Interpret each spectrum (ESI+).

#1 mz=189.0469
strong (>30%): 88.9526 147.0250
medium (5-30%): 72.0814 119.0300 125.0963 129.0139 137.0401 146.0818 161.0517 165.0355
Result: No formula scored well. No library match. tR 3.3 min.

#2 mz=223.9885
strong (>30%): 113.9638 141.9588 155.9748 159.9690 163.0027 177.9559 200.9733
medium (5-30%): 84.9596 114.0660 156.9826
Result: Reads as inorganic or metal-containing ion. tR 3.3 min.

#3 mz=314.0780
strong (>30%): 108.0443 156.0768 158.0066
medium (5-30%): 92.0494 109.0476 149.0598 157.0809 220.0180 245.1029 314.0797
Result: Low-mass fragments fit 156.0768 C6H10N3O2+, 108.0443 C6H6NO+, 92.0494 C6H6N+. No formula scored well. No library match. tR 3.6 min.

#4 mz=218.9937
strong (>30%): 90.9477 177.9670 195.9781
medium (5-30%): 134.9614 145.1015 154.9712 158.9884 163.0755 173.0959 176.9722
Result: Probably not a sample metabolite as such: iron adduct ion, FeC4H9N3O4+. tR 3.5 min.

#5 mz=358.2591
strong (>30%): 102.0912 [C5H12NO+] 358.2594 [C19H36NO5+ precursor]
medium (5-30%): 81.0699 [C6H9+] 123.1170 [C9H15+] 133.0649 [C9H9O+] 336.8196
weak (<5%): 50.9875 56.0546 58.9247
Result: Best ion formula, uncertain: C19H36NO5+. tR 3.6 min.
Ranked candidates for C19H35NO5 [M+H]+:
- 12% CCCCOC(=O)CCC(=O)OC1CC(C)(C)N(CCO)C(C)(C)C1 (in silico)
- 88% other

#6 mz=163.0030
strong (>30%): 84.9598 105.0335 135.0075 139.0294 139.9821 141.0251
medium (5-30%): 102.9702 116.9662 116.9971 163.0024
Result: Composition C8H3O4+; not identified further. Possibly formed in the source. Much of the strong signal is not assigned to this ion. tR 3.4 min.

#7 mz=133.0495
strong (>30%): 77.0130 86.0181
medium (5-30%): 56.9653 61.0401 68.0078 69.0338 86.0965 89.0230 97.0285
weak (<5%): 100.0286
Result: Low-mass fragments fit 89.0230 C3H5O3+, 69.0338 C4H5O+. No formula scored well. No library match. tR 3.2 min.

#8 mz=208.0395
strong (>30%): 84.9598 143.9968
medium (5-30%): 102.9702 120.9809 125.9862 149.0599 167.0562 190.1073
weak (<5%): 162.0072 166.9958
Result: Probably not a sample metabolite as such: calcium adduct ion, CaC7H10N3O2+. tR 2.8 min.

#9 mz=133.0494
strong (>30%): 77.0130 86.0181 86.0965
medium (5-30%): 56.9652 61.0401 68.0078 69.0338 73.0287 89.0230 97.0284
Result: Mass differences fit 2 H2O to 97.0284, CH2O2 + H2O to 69.0338. Low-mass fragments fit 89.0230 C3H5O3+, 73.0287 C3H5O2+, 69.0338 C4H5O+. No formula scored well. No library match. tR 2.7 min.

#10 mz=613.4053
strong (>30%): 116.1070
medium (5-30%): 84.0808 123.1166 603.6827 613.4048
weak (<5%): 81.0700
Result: Low-mass fragments fit 123.1166 C9H15+, 116.1070 C6H14NO+, 84.0808 C5H10N+. Tentative formulas, best first: C32H57N2O9+ (90% of fragment height). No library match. tR 2.9 min.

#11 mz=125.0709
strong (>30%): 84.9598 97.0760 [C5H9N2+ (CO lost)] 125.0709 [C6H9N2O+ precursor]
medium (5-30%): 80.0496 [C5H6N+ (CH3NO lost)] 96.0682 102.9703 108.0444 [C6H6NO+ (NH3 lost)] 120.9808
weak (<5%): 56.9652 81.0145
Result: Likely formula C6H8N2O ([M+H]+, ion C6H9N2O+). tR 3.2 min.

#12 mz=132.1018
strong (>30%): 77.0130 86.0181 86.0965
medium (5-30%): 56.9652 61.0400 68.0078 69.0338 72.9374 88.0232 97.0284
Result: Likely formula C6H13NO2 ([M+H]+, ion C6H14NO2+). Much of the strong signal is not assigned to this ion. tR 2.3 min.

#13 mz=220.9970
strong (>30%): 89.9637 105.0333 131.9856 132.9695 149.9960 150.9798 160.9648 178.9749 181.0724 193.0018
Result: Reads as inorganic or metal-containing ion. tR 3.4 min.

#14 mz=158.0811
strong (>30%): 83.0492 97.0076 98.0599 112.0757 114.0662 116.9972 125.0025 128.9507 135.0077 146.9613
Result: Likely formula C7H11NO3 ([M+H]+, ion C7H12NO3+). Much of the strong signal is not assigned to this ion. tR 3.6 min.

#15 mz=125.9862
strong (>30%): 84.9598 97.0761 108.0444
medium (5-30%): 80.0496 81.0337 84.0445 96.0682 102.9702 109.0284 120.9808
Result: No formula scored well. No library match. tR 3.5 min.

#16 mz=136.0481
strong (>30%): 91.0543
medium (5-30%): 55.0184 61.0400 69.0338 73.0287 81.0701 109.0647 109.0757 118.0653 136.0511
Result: Low-mass fragments fit 81.0701 C6H9+, 73.0287 C3H5O2+, 69.0338 C4H5O+, 55.0184 C3H3O+. No formula scored well. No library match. tR 2.3 min.

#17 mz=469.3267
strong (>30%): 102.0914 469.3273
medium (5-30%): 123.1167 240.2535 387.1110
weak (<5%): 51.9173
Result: Low-mass fragments fit 123.1167 C9H15+, 102.0914 C5H12NO+. Tentative formulas, best first: C25H45N2O6+ (64% of fragment height). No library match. tR 3.5 min.

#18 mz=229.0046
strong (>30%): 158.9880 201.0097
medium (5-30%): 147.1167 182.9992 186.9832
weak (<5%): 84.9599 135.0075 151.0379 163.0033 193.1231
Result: Mass differences fit CO to 201.0097. No formula scored well. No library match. tR 3.2 min.

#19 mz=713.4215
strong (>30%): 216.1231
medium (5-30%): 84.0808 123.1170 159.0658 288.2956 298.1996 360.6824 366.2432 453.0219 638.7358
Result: Low-mass fragments fit 123.1170 C9H15+, 84.0808 C5H10N+. No formula scored well. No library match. tR 3.2 min.

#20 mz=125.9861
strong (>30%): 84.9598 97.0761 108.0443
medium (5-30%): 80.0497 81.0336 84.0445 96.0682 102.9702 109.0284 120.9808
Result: No formula scored well. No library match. tR 2.9 min.

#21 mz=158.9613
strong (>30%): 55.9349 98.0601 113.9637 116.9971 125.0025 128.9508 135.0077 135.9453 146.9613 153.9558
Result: Probably not a sample metabolite as such: iron adduct ion, FeC3H5NO3+. This scan alone may not settle the call. tR 2.8 min.

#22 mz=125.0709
strong (>30%): 84.9598 97.0760 [C5H9N2+ (CO lost)] 125.0710 [C6H9N2O+ precursor]
medium (5-30%): 80.0496 [C5H6N+ (CH3NO lost)] 84.0445 [C4H6NO+ (C2H3N lost)] 96.0682 102.9702 108.0444 [C6H6NO+ (NH3 lost)] 120.9808
weak (<5%): 56.9652
Result: Likely formula C6H8N2O ([M+H]+, ion C6H9N2O+). tR 2.6 min.

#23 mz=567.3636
strong (>30%): 202.1074 [C9H16NO4+] 567.3628 [C30H51N2O8+ precursor]
medium (5-30%): 81.0700 [C6H9+] 84.0810 [C5H10N+] 123.1169 [C9H15+] 145.0497 [C6H9O4+] 485.2846 [C24H41N2O8+ (C6H10 lost)]
weak (<5%): 111.0015 451.7475
Result: Likely formula C30H50N2O8 ([M+H]+, ion C30H51N2O8+). tR 2.6 min.

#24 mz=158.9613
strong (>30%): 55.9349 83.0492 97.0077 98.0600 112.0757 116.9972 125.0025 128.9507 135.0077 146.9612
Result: Probably not a sample metabolite as such: iron adduct ion, FeC3H5NO3+. tR 3.3 min.

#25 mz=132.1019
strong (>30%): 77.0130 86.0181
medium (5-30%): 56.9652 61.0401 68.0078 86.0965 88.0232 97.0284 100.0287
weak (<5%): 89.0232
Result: Likely formula C6H13NO2 ([M+H]+, ion C6H14NO2+). Much of the strong signal is not assigned to this ion. tR 3.5 min.

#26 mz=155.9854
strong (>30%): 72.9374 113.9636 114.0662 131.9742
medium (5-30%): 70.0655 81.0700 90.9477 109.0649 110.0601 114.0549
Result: Probably not a sample metabolite as such: iron adduct ion, FeC3H6N3O+. tR 2.3 min.

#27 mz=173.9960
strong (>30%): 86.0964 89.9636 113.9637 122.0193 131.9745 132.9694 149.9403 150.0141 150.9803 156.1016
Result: No formula scored well. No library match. tR 2.6 min.

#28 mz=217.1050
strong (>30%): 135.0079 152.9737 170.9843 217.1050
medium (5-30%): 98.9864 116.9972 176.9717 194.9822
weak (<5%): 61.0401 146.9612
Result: No formula scored well. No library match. tR 3.2 min.

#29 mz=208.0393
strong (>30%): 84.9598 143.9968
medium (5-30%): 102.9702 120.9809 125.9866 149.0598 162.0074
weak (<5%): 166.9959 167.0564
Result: Probably not a sample metabolite as such: calcium adduct ion, CaC7H10N3O2+. tR 3.5 min.

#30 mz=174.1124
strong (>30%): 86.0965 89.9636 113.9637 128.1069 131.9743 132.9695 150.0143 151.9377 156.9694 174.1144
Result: Likely formula C8H15NO3 ([M+H]+, ion C8H16NO3+). Much of the strong signal is not assigned to this ion. tR 3.0 min.

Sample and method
Acquired on: Q Exactive
Study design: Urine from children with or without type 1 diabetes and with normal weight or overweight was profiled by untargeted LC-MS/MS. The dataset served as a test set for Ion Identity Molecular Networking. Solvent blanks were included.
Method: C18 RP-UHPLC, positive mode, Q Exactive
Run type: blank
Title: IIN - Seed Urine Data
